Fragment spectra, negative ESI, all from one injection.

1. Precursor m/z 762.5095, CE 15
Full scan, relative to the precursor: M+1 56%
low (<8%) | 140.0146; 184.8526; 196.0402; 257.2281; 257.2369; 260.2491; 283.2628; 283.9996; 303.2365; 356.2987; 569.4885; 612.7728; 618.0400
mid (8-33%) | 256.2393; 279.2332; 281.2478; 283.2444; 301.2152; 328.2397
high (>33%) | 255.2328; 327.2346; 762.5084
Ion C43H73NO8P-, likely [M-H]- of C43H74NO8P; structure open. Retention time: 668 s.
Peak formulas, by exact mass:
- 255.2328 C16H31O2-
- 257.2281 C19H29-
- 279.2332 C18H31O2-
- 283.2444 C21H31-
- 762.5084 precursor

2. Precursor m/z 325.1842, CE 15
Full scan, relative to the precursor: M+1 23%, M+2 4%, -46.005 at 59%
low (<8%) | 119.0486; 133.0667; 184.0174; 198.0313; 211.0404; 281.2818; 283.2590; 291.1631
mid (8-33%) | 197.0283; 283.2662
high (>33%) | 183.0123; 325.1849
Composition C18H29O3S-; not identified further. A better scan would help confirm this. Retention time: 607 s.
Peak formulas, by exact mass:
- 133.0667 C9H9O- (C9H20O2S lost)
- 183.0123 C8H7O3S- (C10H22 lost)
- 197.0283 C9H9O3S- (C9H20 lost)
- 325.1849 precursor

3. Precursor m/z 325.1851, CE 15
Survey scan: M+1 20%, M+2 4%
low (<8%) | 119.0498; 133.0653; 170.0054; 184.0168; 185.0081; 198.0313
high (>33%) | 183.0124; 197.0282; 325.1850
Tentatively 4-dodecan-6-ylbenzenesulfonic acid, CCCCCCC(CCCCC)c1ccc(S(=O)(=O)O)cc1 or a related isomer (C18H30O3S, [M-H]-). Retention time: 622 s.
Structure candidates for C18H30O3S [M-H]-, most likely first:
- 4-dodecan-3-ylbenzenesulfonic acid, CCCCCCCCCC(CC)c1ccc(S(=O)(=O)O)cc1 30%
- 4-dodecan-2-ylbenzenesulfonic acid, CCCCCCCCCCC(C)c1ccc(S(=O)(=O)O)cc1 9%
- 4-dodecan-6-ylbenzenesulfonic acid, CCCCCCC(CCCCC)c1ccc(S(=O)(=O)O)cc1 3%
- 4-(4,6,8-trimethylnonan-3-yl)benzenesulfonic acid, CCC(c1ccc(S(=O)(=O)O)cc1)C(C)CC(C)CC(C)C 3%
- not listed 55%
Peak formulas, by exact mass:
- 119.0498 C8H7O-
- 133.0653 C9H9O- (C9H20O2S lost)
- 183.0124 C8H7O3S- (C10H22 lost)
- 197.0282 C9H9O3S- (C9H20 lost)
- 325.1850 precursor

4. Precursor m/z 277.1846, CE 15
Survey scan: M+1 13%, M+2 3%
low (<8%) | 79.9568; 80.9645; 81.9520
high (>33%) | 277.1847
Ion C14H29O3S-, likely [M-H]- of C14H30O3S; structure open. A better scan would help confirm this. Retention time: 605 s.
Structure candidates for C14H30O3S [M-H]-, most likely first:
- tetradecane-1-sulfonic acid, CCCCCCCCCCCCCCS(=O)(=O)O 42%
- tetradecane-6-sulfonic acid, CCCCCCCCC(CCCCC)S(=O)(=O)O 3%
- tetradecane-5-sulfonic acid, CCCCCCCCCC(CCCC)S(=O)(=O)O 3%
- not listed 52%
Peak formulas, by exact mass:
- 80.9645 HO3S- (C14H28 lost)
- 277.1847 precursor

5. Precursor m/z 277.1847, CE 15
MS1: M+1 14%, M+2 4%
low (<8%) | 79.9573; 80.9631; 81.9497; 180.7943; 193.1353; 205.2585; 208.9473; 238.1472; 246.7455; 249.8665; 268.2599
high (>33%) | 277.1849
Ion C14H29O3S-, likely [M-H]- of C14H30O3S; structure open. A better scan would help confirm this. Retention time: 622 s.
Structure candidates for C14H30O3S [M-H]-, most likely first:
- tetradecane-1-sulfonic acid, CCCCCCCCCCCCCCS(=O)(=O)O 42%
- tetradecane-6-sulfonic acid, CCCCCCCCC(CCCCC)S(=O)(=O)O 3%
- tetradecane-5-sulfonic acid, CCCCCCCCCC(CCCC)S(=O)(=O)O 3%
- not listed 52%

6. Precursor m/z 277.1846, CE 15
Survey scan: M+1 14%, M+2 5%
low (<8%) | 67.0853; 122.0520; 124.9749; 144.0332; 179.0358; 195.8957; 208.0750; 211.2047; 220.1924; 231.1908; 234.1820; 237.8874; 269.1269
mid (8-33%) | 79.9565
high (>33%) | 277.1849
Ion C14H29O3S-, likely [M-H]- of C14H30O3S; structure open. A better scan would help confirm this. Retention time: 639 s.
Structure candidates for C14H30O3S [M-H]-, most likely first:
- tetradecane-1-sulfonic acid, CCCCCCCCCCCCCCS(=O)(=O)O 42%
- tetradecane-6-sulfonic acid, CCCCCCCCC(CCCCC)S(=O)(=O)O 3%
- tetradecane-5-sulfonic acid, CCCCCCCCCC(CCCC)S(=O)(=O)O 3%
- not listed 52%

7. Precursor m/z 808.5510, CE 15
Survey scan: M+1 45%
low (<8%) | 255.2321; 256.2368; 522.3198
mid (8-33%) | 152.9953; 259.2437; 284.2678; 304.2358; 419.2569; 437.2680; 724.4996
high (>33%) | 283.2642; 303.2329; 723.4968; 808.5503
Ion C45H79NO9P-, likely [M-H]- of C45H80NO9P; structure open. Retention time: 560 s.
Structure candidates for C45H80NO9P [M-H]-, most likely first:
- CCCCCCC=CCC=CCC=CCC=CCCC(=O)OC(COC(=O)CCCCCCCCCCCCCCCCC)COP(=O)(O)OCC(N)C(C)=O 18%
- CCCCCC=CCC=CCC=CCC=CCCCC(=O)OC(COC(=O)CCCCCCCCCCCCCCCCC)COP(=O)(O)OCCNC(C)=O (in silico) 6%
- not listed 76%
Peak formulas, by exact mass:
- 152.9953 C3H6O5P-
- 259.2437 C19H31-
- 283.2642 C18H35O2-
- 303.2329 C20H31O2-
- 419.2569 C21H40O6P-
- 437.2680 C21H42O7P-
- 522.3198 C25H49NO8P-
- 723.4968 C41H72O8P- (C4H7NO lost)
- 808.5503 precursor

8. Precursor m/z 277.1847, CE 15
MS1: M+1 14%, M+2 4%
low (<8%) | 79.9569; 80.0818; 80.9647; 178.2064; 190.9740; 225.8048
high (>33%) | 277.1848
Ion formula probably C14H29O3S-. Retention time: 614 s.
Structure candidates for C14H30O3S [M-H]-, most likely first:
- tetradecane-1-sulfonic acid, CCCCCCCCCCCCCCS(=O)(=O)O 22%
- 2-methyltridecane-1-sulfonic acid, CCCCCCCCCCCC(C)CS(=O)(=O)O 5%
- C14-sas (tentative), CCCCCCCC(CCCCCC)S(=O)(=O)O 4%
- tetradecane-4-sulfonic acid, CCCCCCCCCCC(CCC)S(=O)(=O)O 3%
- 2-ethyldodecane-1-sulfonic acid, CCCCCCCCCCC(CC)CS(=O)(=O)O 3%
- not listed 63%
Peak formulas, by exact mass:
- 80.9647 HO3S- (C14H28 lost)
- 277.1848 precursor

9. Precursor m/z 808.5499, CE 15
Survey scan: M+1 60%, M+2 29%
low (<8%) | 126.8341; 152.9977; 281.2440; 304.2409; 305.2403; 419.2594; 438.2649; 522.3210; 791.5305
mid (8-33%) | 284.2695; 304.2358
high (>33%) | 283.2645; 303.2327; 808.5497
Ion C45H79NO9P-, likely [M-H]- of C45H80NO9P; structure open. Retention time: 608 s.
Structure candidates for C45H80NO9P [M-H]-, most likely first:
- CCCCCCC=CCC=CCC=CCC=CCCC(=O)OC(COC(=O)CCCCCCCCCCCCCCCCC)COP(=O)(O)OCC(N)C(C)=O 15%
- CCC=CCC=CCC=CCC=CCCCCCCC(=O)OCC(COP(=O)(O)OCCNC(=O)CCCCC)OC(=O)CCCCCCCCCCCCC 5%
- CCCCCC=CCC=CCC=CCC=CCCCC(=O)OC(COC(=O)CCCCCCCCCCCCCCCCC)COP(=O)(O)OCCNC(C)=O (in silico) 5%
- CCCCCC=CCC=CCC=CCC=CCCCC(=O)OCC(COP(=O)(O)OCCNC(=O)CCCCCCCCCCCCCCCCC)OC(C)=O 3%
- not listed 72%
Peak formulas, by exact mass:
- 283.2645 C18H35O2-
- 303.2327 C20H31O2-
- 419.2594 C28H35O3-
- 438.2649 C27H36NO4-
- 522.3210 C25H49NO8P-
- 808.5497 precursor

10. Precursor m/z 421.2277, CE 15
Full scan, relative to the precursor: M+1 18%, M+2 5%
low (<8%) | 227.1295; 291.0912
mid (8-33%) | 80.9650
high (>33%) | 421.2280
[M-H]- of C20H38O7S; best candidate, uncertain: Docusate, CCCCC(CC)COC(=O)CC(C(=O)OCC(CC)CCCC)S(=O)(=O)O. Likely class: Fatty Acyls. Retention time: 654 s.
Structure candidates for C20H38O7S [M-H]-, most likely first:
- Docusate, CCCCC(CC)COC(=O)CC(C(=O)OCC(CC)CCCC)S(=O)(=O)O 52%
- CC(COC(=O)CC(C(=O)OCC(C)CC(C)(C)C)S(=O)(=O)O)CC(C)(C)C 9%
- 1,4-dioctoxy-1,4-dioxobutane-2-sulfonic acid, CCCCCCCCOC(=O)CC(C(=O)OCCCCCCCC)S(=O)(=O)O 7%
- CC(C)CCCC(C)OC(=O)CC(C(=O)OC(C)CCCC(C)C)S(=O)(=O)O 4%
- 1,4-di(octan-4-yloxy)-1,4-dioxobutane-2-sulfonic acid, CCCCC(CCC)OC(=O)CC(C(=O)OC(CCC)CCCC)S(=O)(=O)O 4%
- not listed 24%
Peak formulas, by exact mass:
- 80.9650 HO3S-
- 227.1295 C12H19O4- (C8H18O3S lost)
- 291.0912 C12H19O6S- (C8H18O lost)
- 421.2280 precursor

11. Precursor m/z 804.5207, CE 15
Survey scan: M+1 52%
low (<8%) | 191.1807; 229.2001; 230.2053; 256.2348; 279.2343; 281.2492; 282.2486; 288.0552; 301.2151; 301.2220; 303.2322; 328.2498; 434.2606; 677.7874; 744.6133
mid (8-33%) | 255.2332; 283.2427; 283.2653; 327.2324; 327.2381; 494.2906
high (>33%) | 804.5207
Ion C45H75NO9P-, likely [M-H]- of C45H76NO9P; structure open. Retention time: 620 s.
Structure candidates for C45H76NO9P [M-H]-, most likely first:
- CCC=CCC=CCC=CCC=CCC=CCC=CCCC(=O)OC(COC(=O)CCCCCCCCCCCCCCC)COP(=O)(O)OCC(N)C(C)=O 34%
- CCC=CCC=CCC=CCC=CCC=CCC=CCCC(=O)NCCOP(=O)(O)OCC(COC(=O)CCCCCCCCCCCCCCC)OC(C)=O 7%
- CCC=CCC=CCC=CCC=CCC=CCC=CCCC(=O)NCCOP(=O)(O)OCC(COC(C)=O)OC(=O)CCCCCCCCCCCCCCC 4%
- CCCCCC=CCC=CCC=CCC=CCCCC(=O)NCCOP(=O)(O)OCC(COC(C)=O)OC(=O)CCCCCCCC=CC=CCCCCCC 4%
- not listed 51%
Peak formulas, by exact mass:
- 191.1807 C14H23-
- 255.2332 C16H31O2-
- 281.2492 C18H33O2-
- 283.2427 C21H31-
- 283.2653 C18H35O2-
- 288.0552 C15H13O4P-•
- 327.2324 C22H31O2-
- 328.2498 C18H34NO4-
- 804.5207 precursor

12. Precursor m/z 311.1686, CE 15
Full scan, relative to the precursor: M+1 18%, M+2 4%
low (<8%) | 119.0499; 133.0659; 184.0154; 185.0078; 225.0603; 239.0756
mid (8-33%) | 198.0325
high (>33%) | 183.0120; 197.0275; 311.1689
Ion C17H27O3S-, likely [M-H]- of C17H28O3S; structure open. A better scan would help confirm this. Retention time: 538 s.
Structure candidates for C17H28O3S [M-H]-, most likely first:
- 4-undecan-3-ylbenzenesulfonic acid, CCCCCCCCC(CC)c1ccc(S(=O)(=O)O)cc1 10%
- 4-undecan-6-ylbenzenesulfonic acid, CCCCCC(CCCCC)c1ccc(S(=O)(=O)O)cc1 9%
- C11-LAS, CCCCCCC(CCCC)c1ccc(S(=O)(=O)O)cc1 6%
- 4-undecan-2-ylbenzenesulfonic acid, CCCCCCCCCC(C)c1ccc(S(=O)(=O)O)cc1 5%
- not listed 70%
Peak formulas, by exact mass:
- 119.0499 C8H7O- (C9H20O2S lost)
- 133.0659 C9H9O- (C8H18O2S lost)
- 183.0120 C8H7O3S- (C9H20 lost)
- 197.0275 C9H9O3S- (C8H18 lost)
- 239.0756 C12H15O3S- (C5H12 lost)
- 311.1689 precursor

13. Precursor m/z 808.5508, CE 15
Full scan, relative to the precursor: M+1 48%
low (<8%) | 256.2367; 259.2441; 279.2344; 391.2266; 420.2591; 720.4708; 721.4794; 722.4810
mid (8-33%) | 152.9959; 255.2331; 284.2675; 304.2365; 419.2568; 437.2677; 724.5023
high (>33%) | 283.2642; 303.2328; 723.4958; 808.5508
Ion C45H79NO9P-, likely [M-H]- of C45H80NO9P; structure open. Retention time: 539 s.
Structure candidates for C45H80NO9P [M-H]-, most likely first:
- CCCCCCC=CCC=CCC=CCC=CCCC(=O)OC(COC(=O)CCCCCCCCCCCCCCCCC)COP(=O)(O)OCC(N)C(C)=O 18%
- CCCCCC=CCC=CCC=CCC=CCCCC(=O)OC(COC(=O)CCCCCCCCCCCCCCCCC)COP(=O)(O)OCCNC(C)=O (in silico) 6%
- not listed 76%
Peak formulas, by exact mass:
- 152.9959 C3H6O5P-
- 255.2331 C16H31O2-
- 259.2441 C19H31-
- 283.2642 C18H35O2-
- 303.2328 C20H31O2-
- 391.2266 C19H36O6P-
- 419.2568 C21H40O6P-
- 437.2677 C21H42O7P-
- 723.4958 C41H72O8P- (C4H7NO lost)
- 808.5508 precursor

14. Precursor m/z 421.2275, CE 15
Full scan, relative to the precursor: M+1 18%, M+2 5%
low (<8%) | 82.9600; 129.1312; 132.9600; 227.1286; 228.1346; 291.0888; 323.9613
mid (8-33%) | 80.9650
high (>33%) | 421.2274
[M-H]- of C20H38O7S; best candidate, uncertain: Docusate, CCCCC(CC)COC(=O)CC(C(=O)OCC(CC)CCCC)S(=O)(=O)O. Retention time: 669 s.
Structure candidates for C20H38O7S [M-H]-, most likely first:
- Docusate, CCCCC(CC)COC(=O)CC(C(=O)OCC(CC)CCCC)S(=O)(=O)O 50%
- CC(COC(=O)CC(C(=O)OCC(C)CC(C)(C)C)S(=O)(=O)O)CC(C)(C)C 9%
- 1,4-dioctoxy-1,4-dioxobutane-2-sulfonic acid, CCCCCCCCOC(=O)CC(C(=O)OCCCCCCCC)S(=O)(=O)O 7%
- CC(C)CCCC(C)OC(=O)CC(C(=O)OC(C)CCCC(C)C)S(=O)(=O)O 4%
- 1,4-di(octan-4-yloxy)-1,4-dioxobutane-2-sulfonic acid, CCCCC(CCC)OC(=O)CC(C(=O)OC(CCC)CCCC)S(=O)(=O)O 4%
- not listed 26%
Peak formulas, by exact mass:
- 80.9650 HO3S-
- 132.9600 C3HO4S-
- 227.1286 C12H19O4- (C8H18O3S lost)
- 421.2274 precursor

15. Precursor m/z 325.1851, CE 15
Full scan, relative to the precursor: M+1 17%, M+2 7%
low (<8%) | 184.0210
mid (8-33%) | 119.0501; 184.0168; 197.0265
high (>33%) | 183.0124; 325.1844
Ion C18H29O3S-, likely [M-H]- of C18H30O3S; structure open. A better scan would help confirm this. Retention time: 655 s.
Peak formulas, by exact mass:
- 119.0501 C8H7O-
- 183.0124 C8H7O3S- (C10H22 lost)
- 325.1844 precursor

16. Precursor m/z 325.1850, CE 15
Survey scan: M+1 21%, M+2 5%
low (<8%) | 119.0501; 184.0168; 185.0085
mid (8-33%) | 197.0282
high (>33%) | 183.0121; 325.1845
Tentatively 4-dodecan-6-ylbenzenesulfonic acid, CCCCCCC(CCCCC)c1ccc(S(=O)(=O)O)cc1 or a related isomer (C18H30O3S, [M-H]-). Retention time: 647 s.
Structure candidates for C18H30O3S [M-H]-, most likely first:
- 4-dodecan-3-ylbenzenesulfonic acid, CCCCCCCCCC(CC)c1ccc(S(=O)(=O)O)cc1 30%
- 4-dodecan-2-ylbenzenesulfonic acid, CCCCCCCCCCC(C)c1ccc(S(=O)(=O)O)cc1 9%
- 4-dodecan-6-ylbenzenesulfonic acid, CCCCCCC(CCCCC)c1ccc(S(=O)(=O)O)cc1 3%
- 4-(4,6,8-trimethylnonan-3-yl)benzenesulfonic acid, CCC(c1ccc(S(=O)(=O)O)cc1)C(C)CC(C)CC(C)C 3%
- not listed 55%
Peak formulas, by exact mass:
- 119.0501 C8H7O-
- 183.0121 C8H7O3S- (C10H22 lost)
- 197.0282 C9H9O3S- (C9H20 lost)
- 325.1845 precursor

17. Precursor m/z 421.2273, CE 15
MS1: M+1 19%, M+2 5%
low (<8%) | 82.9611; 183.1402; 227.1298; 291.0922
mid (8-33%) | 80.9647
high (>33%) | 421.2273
[M-H]- of C20H38O7S; best candidate, uncertain: Docusate, CCCCC(CC)COC(=O)CC(C(=O)OCC(CC)CCCC)S(=O)(=O)O. Retention time: 646 s.
Structure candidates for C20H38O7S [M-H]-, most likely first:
- Docusate, CCCCC(CC)COC(=O)CC(C(=O)OCC(CC)CCCC)S(=O)(=O)O 52%
- CC(COC(=O)CC(C(=O)OCC(C)CC(C)(C)C)S(=O)(=O)O)CC(C)(C)C 9%
- 1,4-dioctoxy-1,4-dioxobutane-2-sulfonic acid, CCCCCCCCOC(=O)CC(C(=O)OCCCCCCCC)S(=O)(=O)O 7%
- CC(C)CCCC(C)OC(=O)CC(C(=O)OC(C)CCCC(C)C)S(=O)(=O)O 4%
- 1,4-di(octan-4-yloxy)-1,4-dioxobutane-2-sulfonic acid, CCCCC(CCC)OC(=O)CC(C(=O)OC(CCC)CCCC)S(=O)(=O)O 4%
- not listed 24%
Peak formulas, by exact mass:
- 80.9647 HO3S-
- 183.1402 C11H19O2-
- 227.1298 C12H19O4- (C8H18O3S lost)
- 421.2273 precursor

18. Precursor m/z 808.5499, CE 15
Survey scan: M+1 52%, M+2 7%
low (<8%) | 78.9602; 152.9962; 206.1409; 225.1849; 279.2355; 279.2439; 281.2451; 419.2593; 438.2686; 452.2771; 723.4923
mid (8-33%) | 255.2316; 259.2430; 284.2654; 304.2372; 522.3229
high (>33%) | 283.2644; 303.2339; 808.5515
Ion C45H79NO9P-, likely [M-H]- of C45H80NO9P; structure open. Retention time: 593 s.
Structure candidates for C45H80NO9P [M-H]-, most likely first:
- CCCCCCC=CCC=CCC=CCC=CCCC(=O)OC(COC(=O)CCCCCCCCCCCCCCCCC)COP(=O)(O)OCC(N)C(C)=O 18%
- CCCCCC=CCC=CCC=CCC=CCCCC(=O)OC(COC(=O)CCCCCCCCCCCCCCCCC)COP(=O)(O)OCCNC(C)=O (in silico) 6%
- not listed 76%
Peak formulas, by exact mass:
- 152.9962 C3H6O5P-
- 206.1409 C9H20NO4-
- 259.2430 C19H31-
- 283.2644 C18H35O2-
- 303.2339 C20H31O2-
- 419.2593 C28H35O3-
- 808.5515 precursor

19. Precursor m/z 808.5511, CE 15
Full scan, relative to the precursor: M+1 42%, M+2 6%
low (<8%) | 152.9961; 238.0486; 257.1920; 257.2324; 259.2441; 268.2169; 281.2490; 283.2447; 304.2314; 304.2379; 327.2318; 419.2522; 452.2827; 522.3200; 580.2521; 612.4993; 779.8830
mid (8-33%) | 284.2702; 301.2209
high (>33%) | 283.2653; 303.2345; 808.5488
Ion C45H79NO9P-, likely [M-H]- of C45H80NO9P; structure open. A better scan would help confirm this. Retention time: 617 s.
Structure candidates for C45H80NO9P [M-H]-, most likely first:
- CCCCCCC=CCC=CCC=CCC=CCCC(=O)OC(COC(=O)CCCCCCCCCCCCCCCCC)COP(=O)(O)OCC(N)C(C)=O 13%
- CCC=CCC=CCC=CCC=CCCCCCCC(=O)OCC(COP(=O)(O)OCCNC(=O)CCCCC)OC(=O)CCCCCCCCCCCCC 4%
- CCCCCC=CCC=CCC=CCC=CCCCC(=O)OC(COC(=O)CCCCCCCCCCCCCCCCC)COP(=O)(O)OCCNC(C)=O (in silico) 4%
- CCCCCC=CCC=CCC=CCC=CCCCC(=O)OCC(COP(=O)(O)OCCNC(=O)CCCCCCCCCCCCCCCCC)OC(C)=O 3%
- not listed 76%
Peak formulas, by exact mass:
- 152.9961 C3H6O5P-
- 238.0486 C7H13NO6P-
- 257.1920 C18H25O-
- 259.2441 C19H31-
- 281.2490 C18H33O2-
- 283.2653 C18H35O2-
- 327.2318 C15H36O5P-
- 522.3200 C25H49NO8P-
- 808.5488 precursor

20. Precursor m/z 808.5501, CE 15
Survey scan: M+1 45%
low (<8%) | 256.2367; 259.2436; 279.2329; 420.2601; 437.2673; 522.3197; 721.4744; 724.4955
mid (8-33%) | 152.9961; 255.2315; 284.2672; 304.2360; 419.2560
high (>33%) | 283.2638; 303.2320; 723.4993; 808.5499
Ion C45H79NO9P-, likely [M-H]- of C45H80NO9P; structure open. Retention time: 547 s.
Structure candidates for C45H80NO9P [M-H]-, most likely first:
- CCCCCCC=CCC=CCC=CCC=CCCC(=O)OC(COC(=O)CCCCCCCCCCCCCCCCC)COP(=O)(O)OCC(N)C(C)=O 18%
- CCCCCC=CCC=CCC=CCC=CCCCC(=O)OC(COC(=O)CCCCCCCCCCCCCCCCC)COP(=O)(O)OCCNC(C)=O (in silico) 6%
- not listed 76%
Peak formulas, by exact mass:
- 152.9961 C3H6O5P-
- 259.2436 C19H31-
- 279.2329 C18H31O2-
- 283.2638 C18H35O2-
- 419.2560 C21H40O6P-
- 437.2673 C21H42O7P-
- 522.3197 C25H49NO8P-
- 723.4993 C41H72O8P- (C4H7NO lost)
- 808.5499 precursor

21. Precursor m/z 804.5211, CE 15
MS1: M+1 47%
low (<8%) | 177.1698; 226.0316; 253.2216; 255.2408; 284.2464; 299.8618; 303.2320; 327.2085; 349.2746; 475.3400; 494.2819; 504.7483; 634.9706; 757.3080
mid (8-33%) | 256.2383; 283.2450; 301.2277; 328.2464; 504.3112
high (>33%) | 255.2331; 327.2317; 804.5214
Ion formula probably C45H75NO9P-. Retention time: 665 s.
Structure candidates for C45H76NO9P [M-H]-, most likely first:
- CCC=CCC=CCC=CCC=CCC=CCC=CCCC(=O)OC(COC(=O)CCCCCCCCCCCCCCC)COP(=O)(O)OCC(N)C(C)=O 39%
- not listed 61%
Peak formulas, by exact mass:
- 255.2331 C16H31O2-
- 327.2317 C15H36O5P-
- 349.2746 C22H37O3-
- 504.3112 C25H47NO7P-
- 804.5214 precursor

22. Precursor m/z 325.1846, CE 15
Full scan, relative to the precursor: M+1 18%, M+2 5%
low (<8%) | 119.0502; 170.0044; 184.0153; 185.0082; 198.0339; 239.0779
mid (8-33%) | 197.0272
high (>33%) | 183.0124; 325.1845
Tentatively 4-dodecan-6-ylbenzenesulfonic acid, CCCCCCC(CCCCC)c1ccc(S(=O)(=O)O)cc1 or a related isomer (C18H30O3S, [M-H]-). Retention time: 630 s.
Structure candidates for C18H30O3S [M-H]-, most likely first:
- 4-dodecan-3-ylbenzenesulfonic acid, CCCCCCCCCC(CC)c1ccc(S(=O)(=O)O)cc1 30%
- 4-dodecan-2-ylbenzenesulfonic acid, CCCCCCCCCCC(C)c1ccc(S(=O)(=O)O)cc1 9%
- 4-dodecan-6-ylbenzenesulfonic acid, CCCCCCC(CCCCC)c1ccc(S(=O)(=O)O)cc1 3%
- 4-(4,6,8-trimethylnonan-3-yl)benzenesulfonic acid, CCC(c1ccc(S(=O)(=O)O)cc1)C(C)CC(C)CC(C)C 3%
- not listed 55%
Peak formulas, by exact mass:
- 119.0502 C8H7O-
- 183.0124 C8H7O3S- (C10H22 lost)
- 197.0272 C9H9O3S- (C9H20 lost)
- 325.1845 precursor

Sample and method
Mass spectrometer: Waters SYNAPT G2-S
